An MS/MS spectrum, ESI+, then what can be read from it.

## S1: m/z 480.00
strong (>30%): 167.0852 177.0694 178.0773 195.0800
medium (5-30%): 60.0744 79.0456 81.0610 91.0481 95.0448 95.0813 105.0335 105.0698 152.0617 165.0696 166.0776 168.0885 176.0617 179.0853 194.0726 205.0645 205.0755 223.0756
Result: Likely metal adduct ion. A better scan would help confirm this. Confidence 0.72. Eluted at 1060 s.

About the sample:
Source given for the study: Water
Sample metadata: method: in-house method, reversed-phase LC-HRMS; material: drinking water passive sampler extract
